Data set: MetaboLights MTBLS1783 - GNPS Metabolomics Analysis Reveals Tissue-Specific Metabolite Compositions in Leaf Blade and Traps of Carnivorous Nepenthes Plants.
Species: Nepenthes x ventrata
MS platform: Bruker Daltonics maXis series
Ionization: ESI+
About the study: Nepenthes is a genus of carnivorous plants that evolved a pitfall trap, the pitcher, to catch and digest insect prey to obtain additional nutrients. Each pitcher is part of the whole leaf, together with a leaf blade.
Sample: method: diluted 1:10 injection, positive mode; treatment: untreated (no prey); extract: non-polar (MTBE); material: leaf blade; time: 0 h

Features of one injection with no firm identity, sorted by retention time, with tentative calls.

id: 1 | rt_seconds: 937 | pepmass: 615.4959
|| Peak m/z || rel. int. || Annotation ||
|| 55.0538 || 11 || C4H7+ ||
|| 77.0394 || 14 || C6H5+ ||
|| 81.0693 || 20 || C6H9+ ||
|| 83.0882 || 11 ||  ||
|| 85.1130 || 12 ||  ||
|| 91.0531 || 20 || C7H7+ ||
|| 95.0841 || 17 || C7H11+ ||
|| 107.0836 || 11 ||  ||
|| 111.1165 || 11 || C8H15+ ||
|| 115.0730 || 11 ||  ||
|| 119.0849 || 11 || C9H11+ ||
|| 120.0883 || 17 ||  ||
|| 121.1002 || 12 || C9H13+ ||
|| 123.1177 || 11 || C9H15+ ||
|| 135.1164 || 11 || C10H15+ ||
|| 141.1272 || 11 || C9H17O+ ||
|| 145.1002 || 16 || C11H13+ ||
|| 149.1321 || 20 || C11H17+ ||
|| 161.1315 || 12 || C12H17+ ||
|| 169.1035 || 10 ||  ||
|| 205.1245 || 10 ||  ||
|| 224.1708 || 11 ||  ||
|| 241.1936 || 20 || C18H25+ ||
|| 267.1274 || 11 ||  ||
|| 335.2577 || 11 || C21H35O3+ ||
|| 449.3342 || 14 ||  ||
|| 597.5433 || 12 ||  ||
|| 615.4947 || 100 || C39H67O5+ precursor ||
Ion C39H67O5+, likely [M+H]+ of C39H66O5; structure open. Class: Glycerolipids. This scan alone may not settle the call.

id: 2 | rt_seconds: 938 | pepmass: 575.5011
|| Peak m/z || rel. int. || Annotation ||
|| 57.0334 || 14 || C3H5O+ ||
|| 71.0840 || 15 ||  ||
|| 81.0716 || 13 ||  ||
|| 83.0854 || 25 || C6H11+ ||
|| 85.0650 || 7 || C5H9O+ ||
|| 85.0998 || 9 || C6H13+ ||
|| 90.9794 || 6 ||  ||
|| 93.0688 || 8 || C7H9+ ||
|| 95.0862 || 29 || C7H11+ ||
|| 96.0870 || 12 ||  ||
|| 97.1036 || 12 ||  ||
|| 101.0594 || 10 || C5H9O2+ ||
|| 103.0730 || 13 ||  ||
|| 107.0845 || 11 || C8H11+ ||
|| 109.1012 || 22 || C8H13+ ||
|| 121.1008 || 7 || C9H13+ ||
|| 123.1165 || 9 || C9H15+ ||
|| 125.0596 || 9 || C7H9O2+ ||
|| 125.0936 || 9 ||  ||
|| 133.1026 || 10 ||  ||
|| 137.0967 || 11 || C9H13O+ ||
|| 147.1155 || 8 || C11H15+ ||
|| 198.0976 || 11 ||  ||
|| 240.2455 || 10 ||  ||
|| 263.2388 || 9 ||  ||
|| 288.9069 || 6 ||  ||
|| 313.2725 || 15 || C19H37O3+ ||
|| 575.5036 || 100 || C37H67O4+ precursor ||
Ion formula C37H67O4+; adduct and structure open. This scan alone may not settle the call.

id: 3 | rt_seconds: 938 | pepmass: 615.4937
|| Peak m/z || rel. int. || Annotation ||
|| 55.0196 || 6 ||  ||
|| 67.0539 || 11 || C5H7+ ||
|| 69.0699 || 9 || C5H9+ ||
|| 81.0697 || 25 || C6H9+ ||
|| 83.0856 || 15 || C6H11+ ||
|| 84.0994 || 6 ||  ||
|| 95.0841 || 11 || C7H11+ ||
|| 97.1047 || 6 ||  ||
|| 109.1013 || 16 || C8H13+ ||
|| 117.0706 || 7 || C9H9+ ||
|| 121.1012 || 6 || C9H13+ ||
|| 123.1177 || 9 || C9H15+ ||
|| 133.1049 || 6 ||  ||
|| 139.1097 || 6 ||  ||
|| 147.1189 || 14 ||  ||
|| 149.1320 || 11 || C11H17+ ||
|| 151.1483 || 11 || C11H19+ ||
|| 159.1200 || 9 ||  ||
|| 175.1089 || 7 ||  ||
|| 175.1458 || 7 ||  ||
|| 189.1652 || 6 ||  ||
|| 245.2284 || 10 ||  ||
|| 261.2211 || 16 || C18H29O+ ||
|| 287.2421 || 6 ||  ||
|| 335.2560 || 6 || C21H35O3+ ||
|| 340.2894 || 6 ||  ||
|| 597.4922 || 8 ||  ||
|| 615.4969 || 100 || C39H67O5+ precursor ||
Ion C39H67O5+, likely [M+H]+ of C39H66O5; structure open.

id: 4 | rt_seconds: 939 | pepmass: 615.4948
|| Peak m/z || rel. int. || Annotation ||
|| 57.0713 || 6 ||  ||
|| 83.0852 || 13 || C6H11+ ||
|| 93.0700 || 9 || C7H9+ ||
|| 95.0843 || 24 || C7H11+ ||
|| 97.1022 || 10 || C7H13+ ||
|| 105.0690 || 14 || C8H9+ ||
|| 109.1006 || 25 || C8H13+ ||
|| 119.0853 || 8 || C9H11+ ||
|| 121.1018 || 14 || C9H13+ ||
|| 133.1017 || 7 || C10H13+ ||
|| 145.1117 || 6 ||  ||
|| 147.1170 || 7 || C11H15+ ||
|| 148.1198 || 7 ||  ||
|| 151.1461 || 6 ||  ||
|| 161.1298 || 17 ||  ||
|| 163.1457 || 11 ||  ||
|| 173.1316 || 13 || C13H17+ ||
|| 177.1130 || 6 ||  ||
|| 199.1484 || 6 || C15H19+ ||
|| 247.2039 || 7 || C17H27O+ ||
|| 257.2345 || 6 ||  ||
|| 259.2051 || 10 || C18H27O+ ||
|| 261.2201 || 12 || C18H29O+ ||
|| 262.2292 || 6 || C18H30O+• ||
|| 301.2484 || 6 ||  ||
|| 481.3823 || 6 ||  ||
|| 597.4883 || 7 || C39H65O4+ (loss of H2O) ||
|| 615.4998 || 100 || C39H67O5+ precursor ||
Ion C39H67O5+, likely [M+H]+ of C39H66O5; structure open. Class: Glycerolipids.

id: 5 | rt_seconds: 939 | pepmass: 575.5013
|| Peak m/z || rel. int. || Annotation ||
|| 55.0538 || 8 || C4H7+ ||
|| 57.0703 || 19 || C4H9+ ||
|| 59.0603 || 8 ||  ||
|| 67.0543 || 40 || C5H7+ ||
|| 69.0689 || 12 || C5H9+ ||
|| 71.0854 || 22 || C5H11+ ||
|| 71.1031 || 9 ||  ||
|| 72.0877 || 6 ||  ||
|| 81.0703 || 27 || C6H9+ ||
|| 82.0730 || 11 ||  ||
|| 83.0852 || 10 || C6H11+ ||
|| 85.1011 || 24 || C6H13+ ||
|| 95.0847 || 15 || C7H11+ ||
|| 97.1012 || 6 || C7H13+ ||
|| 99.0431 || 9 || C5H7O2+ ||
|| 105.0684 || 6 ||  ||
|| 109.1017 || 21 || C8H13+ ||
|| 124.9791 || 6 ||  ||
|| 127.0687 || 7 ||  ||
|| 131.0863 || 8 || C10H11+ ||
|| 133.1015 || 11 || C10H13+ ||
|| 137.1314 || 6 || C10H17+ ||
|| 155.0788 || 6 ||  ||
|| 220.0960 || 6 ||  ||
|| 290.1455 || 6 ||  ||
|| 317.2225 || 5 ||  ||
|| 337.2940 || 7 ||  ||
|| 575.5052 || 100 || C37H67O4+ precursor ||
Ion formula C37H67O4+; adduct and structure open. This scan alone may not settle the call.

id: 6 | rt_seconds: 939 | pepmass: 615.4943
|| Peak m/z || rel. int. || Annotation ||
|| 55.0543 || 6 || C4H7+ ||
|| 69.0716 || 7 ||  ||
|| 79.0542 || 17 || C6H7+ ||
|| 81.0701 || 25 || C6H9+ ||
|| 93.0699 || 14 || C7H9+ ||
|| 95.0854 || 16 || C7H11+ ||
|| 97.0996 || 8 ||  ||
|| 99.0790 || 8 || C6H11O+ ||
|| 107.0847 || 10 || C8H11+ ||
|| 109.1003 || 31 || C8H13+ ||
|| 111.0816 || 9 ||  ||
|| 121.1006 || 13 || C9H13+ ||
|| 123.1160 || 10 || C9H15+ ||
|| 133.0989 || 9 ||  ||
|| 135.1186 || 9 ||  ||
|| 139.1122 || 6 || C9H15O+ ||
|| 161.1300 || 10 ||  ||
|| 163.1464 || 6 ||  ||
|| 175.1489 || 11 || C13H19+ ||
|| 215.1771 || 13 ||  ||
|| 243.2100 || 9 || C18H27+ ||
|| 263.2420 || 6 ||  ||
|| 291.2696 || 6 || C20H35O+ ||
|| 335.2597 || 17 || C21H35O3+ ||
|| 337.2696 || 8 ||  ||
|| 339.2850 || 7 ||  ||
|| 613.4830 || 11 ||  ||
|| 615.4974 || 100 || C39H67O5+ precursor ||
Ion formula probably C39H67O5+.

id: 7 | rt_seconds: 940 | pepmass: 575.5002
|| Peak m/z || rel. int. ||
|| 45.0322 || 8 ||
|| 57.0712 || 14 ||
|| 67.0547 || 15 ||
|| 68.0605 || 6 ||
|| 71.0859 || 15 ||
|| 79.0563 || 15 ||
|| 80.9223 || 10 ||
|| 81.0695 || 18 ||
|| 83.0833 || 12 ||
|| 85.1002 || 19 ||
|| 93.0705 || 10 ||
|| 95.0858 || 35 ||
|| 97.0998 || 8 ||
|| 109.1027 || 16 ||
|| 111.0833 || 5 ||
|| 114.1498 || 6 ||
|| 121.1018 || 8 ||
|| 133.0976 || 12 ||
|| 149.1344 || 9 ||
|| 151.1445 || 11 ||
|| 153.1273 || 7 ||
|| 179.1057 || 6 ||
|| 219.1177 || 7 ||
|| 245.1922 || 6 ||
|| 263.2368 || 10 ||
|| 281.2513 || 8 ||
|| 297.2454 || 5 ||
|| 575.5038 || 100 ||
Ion formula C37H67O4+; adduct and structure open.

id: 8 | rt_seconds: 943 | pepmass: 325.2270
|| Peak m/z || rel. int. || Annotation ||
|| 46.9071 || 5 ||  ||
|| 56.0575 || 9 ||  ||
|| 77.0409 || 6 ||  ||
|| 79.0238 || 8 ||  ||
|| 84.0810 || 7 || C5H10N+ ||
|| 85.0256 || 7 ||  ||
|| 86.0972 || 56 || C5H12N+ ||
|| 87.0437 || 6 ||  ||
|| 91.0539 || 100 || C7H7+ ||
|| 92.0568 || 15 ||  ||
|| 98.9826 || 16 ||  ||
|| 159.0960 || 5 ||  ||
|| 174.9917 || 11 ||  ||
|| 203.2043 || 7 ||  ||
|| 227.1099 || 7 ||  ||
|| 233.1670 || 38 ||  ||
|| 234.1693 || 5 ||  ||
|| 266.1076 || 5 ||  ||
|| 325.2246 || 10 || C21H29N2O+ precursor ||
Ion formula probably C21H29N2O+. This scan alone may not settle the call.

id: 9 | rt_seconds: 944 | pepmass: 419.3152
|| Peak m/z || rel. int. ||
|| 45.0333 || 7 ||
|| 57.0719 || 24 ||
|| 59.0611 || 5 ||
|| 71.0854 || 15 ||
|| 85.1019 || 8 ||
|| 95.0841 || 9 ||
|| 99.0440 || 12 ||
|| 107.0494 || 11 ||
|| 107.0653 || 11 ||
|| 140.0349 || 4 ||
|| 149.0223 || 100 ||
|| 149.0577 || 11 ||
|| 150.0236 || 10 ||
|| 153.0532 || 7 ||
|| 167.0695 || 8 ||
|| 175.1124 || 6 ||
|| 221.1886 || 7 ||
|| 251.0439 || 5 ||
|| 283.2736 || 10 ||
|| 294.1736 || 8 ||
Low-mass fragments fit 85.1019 C6H13+, 71.0854 C5H11+, 45.0333 C2H5O+. Ranked ion formulas (unconfirmed): C26H43O4+ 0.22. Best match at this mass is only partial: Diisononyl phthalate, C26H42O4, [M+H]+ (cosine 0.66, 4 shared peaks).

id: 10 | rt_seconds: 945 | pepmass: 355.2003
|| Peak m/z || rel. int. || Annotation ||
|| 57.0693 || 5 || C4H9+ ||
|| 58.0656 || 8 || C3H8N+ ||
|| 59.0601 || 5 || C2H7N2+ ||
|| 61.0101 || 6 ||  ||
|| 84.0792 || 6 ||  ||
|| 85.0210 || 5 ||  ||
|| 86.0962 || 100 || C5H12N+ ||
|| 87.0436 || 6 || C4H7O2+ ||
|| 90.9016 || 4 ||  ||
|| 91.0540 || 83 || C7H7+ ||
|| 103.0559 || 5 ||  ||
|| 112.0736 || 8 ||  ||
|| 167.1062 || 6 || C10H15O2+ ||
|| 171.1206 || 5 ||  ||
|| 178.0829 || 11 ||  ||
|| 247.1422 || 5 || C14H19N2O2+ ||
|| 252.2231 || 4 ||  ||
|| 263.1360 || 16 ||  ||
|| 312.0671 || 4 ||  ||
|| 337.1480 || 7 ||  ||
|| 340.1965 || 5 ||  ||
|| 355.2016 || 18 || C21H27N2O3+ precursor ||
Ion formula C21H27N2O3+; adduct and structure open. This scan alone may not settle the call.

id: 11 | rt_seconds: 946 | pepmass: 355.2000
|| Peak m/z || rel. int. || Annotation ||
|| 70.0622 || 5 ||  ||
|| 71.0892 || 8 ||  ||
|| 77.0042 || 8 ||  ||
|| 84.0798 || 21 || C5H10N+ ||
|| 84.0943 || 10 ||  ||
|| 86.0966 || 84 || C5H12N+ ||
|| 87.0984 || 15 ||  ||
|| 89.0586 || 6 ||  ||
|| 90.9754 || 7 ||  ||
|| 91.0539 || 100 || C7H7+ ||
|| 97.0505 || 5 ||  ||
|| 97.0644 || 8 || C6H9O+ ||
|| 120.0796 || 5 || C8H10N+ ||
|| 125.1322 || 5 || C9H17+ ||
|| 133.0223 || 7 ||  ||
|| 165.1608 || 7 ||  ||
|| 171.1220 || 9 ||  ||
|| 178.0877 || 19 ||  ||
|| 185.1191 || 7 ||  ||
|| 193.1984 || 7 ||  ||
|| 227.1259 || 8 ||  ||
|| 245.1239 || 6 ||  ||
|| 247.1405 || 20 ||  ||
|| 253.1303 || 5 ||  ||
|| 259.1676 || 6 || C17H23O2+ (loss of C4H4N2O) ||
|| 263.1384 || 10 || C14H19N2O3+ (loss of C7H8) ||
|| 264.1419 || 6 ||  ||
|| 355.2016 || 31 || C21H27N2O3+ precursor ||
Ion formula C21H27N2O3+; adduct and structure open. This scan alone may not settle the call.

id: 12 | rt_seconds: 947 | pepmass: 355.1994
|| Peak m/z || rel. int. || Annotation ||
|| 69.0337 || 10 || C4H5O+ ||
|| 69.0699 || 8 || C5H9+ ||
|| 71.0738 || 13 ||  ||
|| 83.0884 || 13 ||  ||
|| 84.0793 || 19 ||  ||
|| 86.0958 || 79 || C5H12N+ ||
|| 87.1101 || 6 ||  ||
|| 90.9170 || 15 ||  ||
|| 91.0093 || 10 ||  ||
|| 91.0542 || 100 || C7H7+ ||
|| 92.0569 || 12 ||  ||
|| 125.0558 || 11 ||  ||
|| 178.0876 || 10 ||  ||
|| 245.1090 || 9 ||  ||
|| 247.1426 || 6 || C14H19N2O2+ ||
|| 263.1383 || 19 || C14H19N2O3+ (loss of C7H8) ||
|| 264.1452 || 16 || C14H20N2O3+• ||
Ion formula C21H27N2O3+; adduct and structure open. This scan alone may not settle the call.

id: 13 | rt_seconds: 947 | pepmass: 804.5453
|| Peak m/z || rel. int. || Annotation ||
|| 86.0946 || 18 ||  ||
|| 95.0835 || 11 ||  ||
|| 97.1133 || 11 ||  ||
|| 105.0716 || 11 ||  ||
|| 119.0856 || 8 || C9H11+ ||
|| 146.9602 || 7 ||  ||
|| 146.9812 || 100 || C2H5NaO4P+ ||
|| 176.9875 || 7 ||  ||
|| 193.1569 || 9 ||  ||
|| 256.2352 || 8 ||  ||
|| 278.1024 || 12 || C14H16NO5+ ||
|| 299.1819 || 11 || C14H28NaO5+ ||
|| 311.1457 || 8 ||  ||
|| 357.8595 || 10 ||  ||
|| 361.0830 || 7 ||  ||
|| 465.2416 || 8 ||  ||
|| 466.2430 || 14 ||  ||
|| 503.3832 || 8 ||  ||
|| 520.2957 || 8 ||  ||
|| 521.3066 || 9 ||  ||
|| 522.3065 || 10 ||  ||
|| 595.2711 || 8 ||  ||
|| 599.5037 || 21 ||  ||
|| 600.5081 || 9 ||  ||
|| 621.4964 || 21 ||  ||
|| 622.4935 || 13 ||  ||
|| 745.4810 || 10 || C41H71NaO8P+ (loss of C3H9N) ||
|| 802.5391 || 13 ||  ||
Probably PC 36:4, C44H80NO8P, as [M+Na]+.

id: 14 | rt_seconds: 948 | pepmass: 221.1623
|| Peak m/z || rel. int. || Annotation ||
|| 46.0687 || 10 ||  ||
|| 55.0537 || 6 || C4H7+ ||
|| 71.0475 || 6 ||  ||
|| 91.0536 || 100 || C7H7+ ||
|| 92.0574 || 12 ||  ||
|| 97.0632 || 7 ||  ||
|| 105.0450 || 4 || C6H5N2+ ||
|| 109.1014 || 4 || C8H13+ ||
|| 120.0439 || 7 || C7H6NO+ ||
|| 120.0804 || 9 || C8H10N+ ||
|| 129.0992 || 4 ||  ||
|| 146.0947 || 7 ||  ||
Ion formula probably C13H21N2O+.

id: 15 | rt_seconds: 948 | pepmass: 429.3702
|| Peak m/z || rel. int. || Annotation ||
|| 58.0732 || 8 ||  ||
|| 59.0610 || 29 ||  ||
|| 81.0702 || 33 || C6H9+ ||
|| 85.0986 || 9 ||  ||
|| 90.9796 || 13 ||  ||
|| 95.0850 || 18 || C7H11+ ||
|| 109.0635 || 9 || C7H9O+ ||
|| 111.1157 || 11 || C8H15+ ||
|| 121.1020 || 9 || C9H13+ ||
|| 123.1165 || 12 || C9H15+ ||
|| 131.0882 || 11 ||  ||
|| 144.0926 || 9 ||  ||
|| 149.0936 || 16 ||  ||
|| 159.0817 || 10 ||  ||
|| 162.1030 || 8 ||  ||
|| 163.1106 || 15 || C11H15O+ ||
|| 165.0903 || 100 || C10H13O2+ ||
|| 167.0681 || 16 ||  ||
|| 167.0995 || 12 ||  ||
|| 171.1153 || 10 || C13H15+ ||
|| 177.0890 || 13 ||  ||
|| 191.1042 || 44 ||  ||
|| 193.1193 || 8 ||  ||
|| 205.1217 || 12 || C13H17O2+ ||
|| 226.9560 || 12 ||  ||
|| 229.1519 || 9 ||  ||
|| 290.2163 || 10 ||  ||
|| 429.3729 || 65 || C29H49O2+ precursor ||
Ion formula probably C29H49O2+.

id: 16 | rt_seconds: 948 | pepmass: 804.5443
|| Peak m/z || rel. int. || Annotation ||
|| 59.0597 || 10 ||  ||
|| 86.0969 || 29 || C5H12N+ ||
|| 109.0989 || 25 ||  ||
|| 117.0889 || 13 ||  ||
|| 136.0771 || 8 ||  ||
|| 146.9813 || 100 || C2H5NaO4P+ ||
|| 147.9833 || 10 ||  ||
|| 152.1487 || 8 ||  ||
|| 164.9889 || 8 ||  ||
|| 236.1606 || 6 || C12H23NNaO2+ ||
|| 245.2310 || 11 ||  ||
|| 263.2411 || 12 ||  ||
|| 336.2535 || 7 || C20H34NO3+ ||
|| 345.1875 || 8 ||  ||
|| 449.2202 || 7 ||  ||
|| 502.3442 || 9 ||  ||
|| 504.3568 || 7 ||  ||
|| 582.1953 || 12 ||  ||
|| 599.4988 || 45 ||  ||
|| 600.5191 || 9 ||  ||
|| 621.4753 || 15 ||  ||
|| 622.4854 || 30 ||  ||
|| 623.4855 || 8 ||  ||
|| 624.6951 || 8 ||  ||
|| 678.5241 || 7 ||  ||
|| 745.4651 || 8 ||  ||
|| 746.4712 || 7 || C40H70NNaO8P+ (loss of C4H10) ||
|| 750.4136 || 6 ||  ||
Ion C44H80NNaO8P+, likely [M+Na]+ of C44H80NO8P; structure open.

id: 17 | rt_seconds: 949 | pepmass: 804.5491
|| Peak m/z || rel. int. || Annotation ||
|| 59.0620 || 5 ||  ||
|| 83.0865 || 5 || C6H11+ ||
|| 86.0960 || 8 || C5H12N+ ||
|| 87.0974 || 4 ||  ||
|| 95.0861 || 6 || C7H11+ ||
|| 109.1057 || 7 ||  ||
|| 121.1001 || 7 || C9H13+ ||
|| 123.1146 || 9 ||  ||
|| 138.0876 || 6 || C6H13NNaO+ ||
|| 146.9813 || 100 || C2H5NaO4P+ ||
|| 147.9830 || 6 ||  ||
|| 149.1007 || 4 ||  ||
|| 164.9913 || 11 || C2H7NaO5P+ ||
|| 465.2393 || 7 ||  ||
|| 520.3021 || 4 ||  ||
|| 521.3093 || 5 ||  ||
|| 599.5079 || 14 ||  ||
|| 621.4823 || 17 ||  ||
|| 622.4863 || 5 ||  ||
|| 746.4854 || 6 ||  ||
|| 801.5262 || 5 ||  ||
|| 804.5560 || 26 || C44H80NNaO8P+ precursor ||
Probably PC 36:4, C44H80NO8P, as [M+Na]+. This scan alone may not settle the call.

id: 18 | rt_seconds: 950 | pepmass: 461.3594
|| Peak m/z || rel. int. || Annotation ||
|| 55.0536 || 13 || C4H7+ ||
|| 57.0697 || 73 || C4H9+ ||
|| 71.0854 || 84 || C5H11+ ||
|| 83.0841 || 11 ||  ||
|| 84.9087 || 5 ||  ||
|| 85.1016 || 100 || C6H13+ ||
|| 86.1068 || 8 ||  ||
|| 97.1036 || 7 ||  ||
|| 99.1176 || 33 || C7H15+ ||
|| 111.0455 || 11 ||  ||
|| 121.0235 || 8 ||  ||
|| 141.1639 || 32 || C10H21+ ||
|| 142.1671 || 8 ||  ||
|| 149.0231 || 78 || C8H5O3+ ||
|| 149.0689 || 7 ||  ||
|| 155.1816 || 10 ||  ||
|| 255.2263 || 9 ||  ||
|| 271.0656 || 10 ||  ||
|| 277.1277 || 14 ||  ||
|| 321.2070 || 5 || C19H29O4+ ||
|| 345.0475 || 8 ||  ||
|| 403.2455 || 6 ||  ||
Tentatively CC(C)CCCCCCCCOC(=O)c1ccccc1C(=O)OCCCCCCCC(C)C or a related isomer (C29H48O4, [M+H]+). Class: Benzene and substituted derivatives.
Possible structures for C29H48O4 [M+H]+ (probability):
0.16 CC(C)CCCCCCCCOC(=O)c1ccccc1C(=O)OCCCCCCCC(C)C
0.08 1-O-decyl 2-O-undecyl benzene-1,2-dicarboxylate, CCCCCCCCCCCOC(=O)c1ccccc1C(=O)OCCCCCCCCCC
0.05 CC(C)CCCCCCCCCCOC(=O)c1ccccc1C(=O)OCCCCCC(C)C
0.04 1-O-decyl 2-O-(9-methyldecyl) benzene-1,2-dicarboxylate, CCCCCCCCCCOC(=O)c1ccccc1C(=O)OCCCCCCCCC(C)C
0.03 2-O-(8-methylnonyl) 1-O-undecyl benzene-1,2-dicarboxylate, CCCCCCCCCCCOC(=O)c1ccccc1C(=O)OCCCCCCCC(C)C
0.64 something else

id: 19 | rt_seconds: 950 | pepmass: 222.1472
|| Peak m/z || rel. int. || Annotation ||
|| 57.0709 || 9 || C4H9+ ||
|| 84.0808 || 9 || C5H10N+ ||
|| 86.0637 || 7 ||  ||
|| 89.0477 || 7 ||  ||
|| 91.0543 || 100 || C7H7+ ||
|| 92.0585 || 14 ||  ||
|| 92.0753 || 11 ||  ||
|| 94.0655 || 8 || C6H8N+ ||
|| 107.0848 || 11 || C8H11+ ||
|| 128.0631 || 9 ||  ||
|| 130.0896 || 12 ||  ||
|| 149.0292 || 16 ||  ||
|| 154.9894 || 11 ||  ||
|| 164.0762 || 14 ||  ||
|| 191.0034 || 10 ||  ||
Ion formula probably C13H20NO2+.
